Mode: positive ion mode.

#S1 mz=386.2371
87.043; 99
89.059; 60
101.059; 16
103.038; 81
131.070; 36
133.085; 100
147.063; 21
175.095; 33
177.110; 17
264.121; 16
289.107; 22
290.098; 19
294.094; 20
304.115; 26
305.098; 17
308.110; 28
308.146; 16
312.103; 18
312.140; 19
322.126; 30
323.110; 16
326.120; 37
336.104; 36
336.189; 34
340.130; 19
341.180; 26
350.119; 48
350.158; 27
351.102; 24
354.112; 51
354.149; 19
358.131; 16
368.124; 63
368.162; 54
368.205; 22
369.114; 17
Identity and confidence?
Likely formula C16H32O9 ([M+NH4]+, ion C16H36NO9+). Retention time: 3.0 min.

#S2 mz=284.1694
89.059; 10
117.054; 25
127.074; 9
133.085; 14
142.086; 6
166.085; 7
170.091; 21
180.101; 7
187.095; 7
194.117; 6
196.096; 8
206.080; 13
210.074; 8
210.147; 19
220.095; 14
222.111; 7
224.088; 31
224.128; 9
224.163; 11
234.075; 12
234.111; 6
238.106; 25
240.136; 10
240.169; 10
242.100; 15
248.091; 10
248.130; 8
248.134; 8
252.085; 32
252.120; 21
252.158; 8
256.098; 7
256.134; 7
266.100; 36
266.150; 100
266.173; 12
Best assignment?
Composition C11H26NO7+; not identified further. A better scan would help confirm this. Retention time: 3.0 min.

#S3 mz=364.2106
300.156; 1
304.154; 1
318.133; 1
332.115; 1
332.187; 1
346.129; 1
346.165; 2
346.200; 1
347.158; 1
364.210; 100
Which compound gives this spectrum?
Ion formula probably C20H30NO5+. Retention time: 3.1 min.

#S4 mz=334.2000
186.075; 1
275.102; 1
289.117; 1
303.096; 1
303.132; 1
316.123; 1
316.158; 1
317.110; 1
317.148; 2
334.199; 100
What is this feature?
Composition C19H28NO4+; not identified further. A better scan would help confirm this. Retention time: 3.1 min.

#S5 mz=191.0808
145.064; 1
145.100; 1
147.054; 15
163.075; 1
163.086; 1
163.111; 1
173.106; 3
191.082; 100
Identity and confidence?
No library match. Tentative formulas, best first: C10H11N2O2+ (score 0.68, explains 47%). The first would be C10H10N2O2 as [M+H]+. If C10H11N2O2+: peaks explained: 163.086 C9H11N2O+, 147.054 C8H7N2O+. Retention time: 3.1 min.

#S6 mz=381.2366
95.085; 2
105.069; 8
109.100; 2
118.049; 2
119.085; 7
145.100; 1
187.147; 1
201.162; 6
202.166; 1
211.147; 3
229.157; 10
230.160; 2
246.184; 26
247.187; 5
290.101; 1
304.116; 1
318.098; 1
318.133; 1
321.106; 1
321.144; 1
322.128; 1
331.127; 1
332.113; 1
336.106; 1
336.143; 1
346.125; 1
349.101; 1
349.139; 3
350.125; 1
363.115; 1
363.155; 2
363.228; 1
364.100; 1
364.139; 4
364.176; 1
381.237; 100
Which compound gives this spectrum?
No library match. Tentative formulas, best first: C20H33N2O5+ (score 0.83, explains 61%). The first would be C20H32N2O5 as [M+H]+. If C20H33N2O5+: fragment formulas: 246.184 C16H24NO+, 229.157 C16H21O+, 201.162 C15H21+, 187.147 C14H19+, 145.100 C11H13+, 119.085 C9H11+, 118.049 C4H8NO3+, 109.100 C8H13+, 105.069 C8H9+, 95.085 C7H11+. Retention time: 3.2 min.

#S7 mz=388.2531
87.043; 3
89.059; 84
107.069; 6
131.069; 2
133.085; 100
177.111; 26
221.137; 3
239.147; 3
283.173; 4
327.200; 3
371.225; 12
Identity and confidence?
[M+NH4]+ of C16H34O9, probably Octaethylene glycol, OCCOCCOCCOCCOCCOCCOCCOCCO. Retention time: 3.2 min.
Ranked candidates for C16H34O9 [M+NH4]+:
Octaethylene glycol, OCCOCCOCCOCCOCCOCCOCCOCCO 0.89
not listed 0.11
Fragment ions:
89.059 C4H9O2+ (piece *CCOCCO)
107.069 C4H11O3+ (piece *OCCOCCO)
133.085 C6H13O3+ (piece *CCOCCOCCO)
177.111 C8H17O4+ (piece *CCOCCOCCOCCO)
371.225 C16H35O9+ (NH3 lost)

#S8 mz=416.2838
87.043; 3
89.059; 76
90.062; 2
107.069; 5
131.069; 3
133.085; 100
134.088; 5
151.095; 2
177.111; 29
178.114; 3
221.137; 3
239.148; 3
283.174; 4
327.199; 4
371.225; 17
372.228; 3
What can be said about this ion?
Likely formula C18H38O9 ([M+NH4]+, ion C18H42NO9+). Retention time: 3.2 min.
Ranked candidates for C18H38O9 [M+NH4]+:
3,6,9,12,15,18,21,24-octaoxahexacosan-1-ol, CCOCCOCCOCCOCCOCCOCCOCCOCCO 0.41
not listed 0.59
Fragment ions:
89.059 C4H9O2+
107.069 C4H11O3+
133.085 C6H13O3+
177.111 C8H17O4+
283.174 C12H27O7+
327.199 C14H31O8+ (C4H11NO lost)
371.225 C16H35O9+ (C2H7N lost)

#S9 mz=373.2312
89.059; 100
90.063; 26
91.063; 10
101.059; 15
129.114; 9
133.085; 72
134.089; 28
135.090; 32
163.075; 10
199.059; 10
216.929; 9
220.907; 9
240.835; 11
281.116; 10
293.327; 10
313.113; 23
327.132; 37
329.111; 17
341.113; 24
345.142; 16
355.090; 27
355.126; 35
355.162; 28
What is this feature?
Ion formula probably C18H33N2O6+. A better scan would help confirm this. Retention time: 3.2 min.

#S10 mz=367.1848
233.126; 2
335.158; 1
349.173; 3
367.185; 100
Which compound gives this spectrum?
Likely formula C18H26N2O6 ([M+H]+, ion C18H27N2O6+). Retention time: 3.3 min.
Ranked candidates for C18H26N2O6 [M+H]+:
CC1(C)CCN2c3c(cccc31)N(CC(O)C(O)C(O)CO)C(=O)C2O 0.08
COc1cc(CCCN2C(=O)C(=O)NCC2C(C)O)cc(OC)c1OC 0.04
not listed 0.88
Fragment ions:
233.126 C13H17N2O2+
335.158 C17H23N2O5+ (CH4O lost)
349.173 C18H25N2O5+ (H2O lost)
367.185 precursor

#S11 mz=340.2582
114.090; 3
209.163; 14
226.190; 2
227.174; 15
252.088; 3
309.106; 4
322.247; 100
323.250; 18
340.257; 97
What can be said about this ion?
[M+H]+ of C18H33N3O3, probably O=C1CCCCCNC(=O)CCCCCNC(=O)CCCCCN1. Retention time: 3.3 min.
Ranked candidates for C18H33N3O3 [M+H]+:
O=C1CCCCCNC(=O)CCCCCNC(=O)CCCCCN1 0.75
not listed 0.25
Fragment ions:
209.163 C12H21N2O+
227.174 C12H23N2O2+
322.247 C18H32N3O2+ (H2O lost)
340.257 precursor

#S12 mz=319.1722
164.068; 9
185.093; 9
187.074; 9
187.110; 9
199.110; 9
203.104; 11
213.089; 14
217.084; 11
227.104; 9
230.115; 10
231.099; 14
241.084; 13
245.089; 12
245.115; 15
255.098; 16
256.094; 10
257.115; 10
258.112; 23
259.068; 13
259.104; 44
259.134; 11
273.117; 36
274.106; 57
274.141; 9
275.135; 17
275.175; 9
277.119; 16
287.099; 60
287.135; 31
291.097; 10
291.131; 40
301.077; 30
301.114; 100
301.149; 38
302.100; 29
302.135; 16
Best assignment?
Reads as calcium adduct ion (CaC13H31N2O2S+). Retention time: 3.4 min.

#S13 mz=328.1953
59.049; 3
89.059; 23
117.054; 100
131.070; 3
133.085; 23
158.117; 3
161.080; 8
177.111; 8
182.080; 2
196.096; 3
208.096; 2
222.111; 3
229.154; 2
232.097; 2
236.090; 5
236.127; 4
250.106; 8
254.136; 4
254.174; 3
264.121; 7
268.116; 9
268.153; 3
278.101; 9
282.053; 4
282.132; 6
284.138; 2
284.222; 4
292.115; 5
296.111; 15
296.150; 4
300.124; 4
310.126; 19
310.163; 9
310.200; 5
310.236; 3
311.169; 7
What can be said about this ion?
[M+NH4]+ of C13H26O8, probably O=COCCOCCOCCOCCOCCOCCO. A better scan would help confirm this. Retention time: 3.4 min.
Ranked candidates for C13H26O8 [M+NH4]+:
O=COCCOCCOCCOCCOCCOCCO 0.70
not listed 0.30
Fragment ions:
89.059 C4H9O2+ (piece *CCOCCO)
117.054 C5H9O3+
133.085 C6H13O3+ (piece *CCOCCOCCO)
161.080 C7H13O4+
177.111 C8H17O4+ (piece *CCOCCOCCOCCO)

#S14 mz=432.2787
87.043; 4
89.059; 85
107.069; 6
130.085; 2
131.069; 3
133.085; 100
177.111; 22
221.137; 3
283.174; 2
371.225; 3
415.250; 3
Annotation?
[M+NH4]+ of C18H38O10, probably Nonaethylene glycol, OCCOCCOCCOCCOCCOCCOCCOCCOCCO. Retention time: 3.5 min.
Ranked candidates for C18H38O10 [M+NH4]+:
Nonaethylene glycol, OCCOCCOCCOCCOCCOCCOCCOCCOCCO 0.88
not listed 0.12
Fragment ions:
89.059 C4H9O2+ (piece *CCOCCO)
107.069 C4H11O3+ (piece *OCCOCCO)
133.085 C6H13O3+ (piece *CCOCCOCCO)
177.111 C8H17O4+ (piece *CCOCCOCCOCCO)

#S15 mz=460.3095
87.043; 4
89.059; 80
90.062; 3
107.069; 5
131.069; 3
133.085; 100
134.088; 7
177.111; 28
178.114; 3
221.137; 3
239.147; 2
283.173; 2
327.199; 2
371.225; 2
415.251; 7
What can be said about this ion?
[M+NH4]+ of C20H42O10; best candidate, uncertain: PEG-10EO, CCOCCOCCOCCOCCOCCOCCOCCOCCOCCO. Retention time: 3.5 min.
Ranked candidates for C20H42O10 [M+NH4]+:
PEG-10EO, CCOCCOCCOCCOCCOCCOCCOCCOCCOCCO 0.55
not listed 0.45
Fragment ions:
87.043 C4H7O2+
89.059 C4H9O2+
107.069 C4H11O3+
133.085 C6H13O3+
177.111 C8H17O4+
415.251 C18H39O10+ (C2H7N lost)

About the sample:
Source given for the study: environmental samples
Acquired on: LTQ Orbitrap Elite
Material: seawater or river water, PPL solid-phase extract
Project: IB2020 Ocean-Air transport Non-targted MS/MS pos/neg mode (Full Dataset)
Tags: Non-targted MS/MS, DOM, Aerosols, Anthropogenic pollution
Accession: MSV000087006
